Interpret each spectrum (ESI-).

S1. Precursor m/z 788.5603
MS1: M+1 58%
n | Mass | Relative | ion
1 | 788.5520 | 0.42 | C46H79NO7P- precursor
2 | 701.5101 | 0.08 | 
3 | 478.3311 | 0.33 | 
4 | 327.2328 | 1.00 | C22H31O2-
5 | 283.2698 | 0.46 | 
6 | 283.2419 | 0.40 | 
7 | 281.2489 | 0.61 | C18H33O2-
8 | 196.0384 | 0.09 | C5H11NO5P-
9 | 152.9960 | 0.37 | C3H6O5P-
10 | 78.9590 | 0.33 | O3P-
Annotation: Best ion formula, uncertain: C46H79NO7P-. This spectrum alone may not be enough to confirm it. Confidence 0.72. RT = 1190 s CE 30.

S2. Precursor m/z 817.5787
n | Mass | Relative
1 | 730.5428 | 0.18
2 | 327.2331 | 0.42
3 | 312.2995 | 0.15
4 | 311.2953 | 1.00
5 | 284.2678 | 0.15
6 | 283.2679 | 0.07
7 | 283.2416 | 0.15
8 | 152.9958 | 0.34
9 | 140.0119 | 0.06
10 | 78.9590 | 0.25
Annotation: Likely the lipid PS 38:1 (C44H84NO10P, [M-H]-). What was isolated is the M+1 isotope of that ion. Confidence 0.80. RT = 1191 s CE 30.

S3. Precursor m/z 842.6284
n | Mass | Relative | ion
1 | 782.6014 | 0.21 | 
2 | 755.5583 | 0.28 | C43H80O8P- loss of C4H9NO
3 | 473.3022 | 0.22 | C25H46O6P-
4 | 337.3109 | 1.00 | C22H41O2-
5 | 333.2799 | 0.84 | C22H37O2-
6 | 305.2494 | 0.16 | C20H33O2-
7 | 281.2489 | 0.37 | C18H33O2-
8 | 152.9958 | 0.52 | C3H6O5P-
9 | 96.9695 | 0.05 | H2O4P-
10 | 78.9590 | 0.31 | O3P-
Annotation: Tentatively the lipid PC O-38:3 (C46H88NO7P, [M+HCOO]-). Confidence 0.53. The spectrum may be mixed. RT = 1196 s CE 30.

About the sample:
Mass spectrometer: Thermo Q Exactive Orbitrap
Method: negative mode
Run type: pooled QC
This injection: chromatography: Reversed phase; Imtakt Cadenza CD-C18 (150 x 2.1mm, 3um); sample source: Heart; treatment: Control Diet
Data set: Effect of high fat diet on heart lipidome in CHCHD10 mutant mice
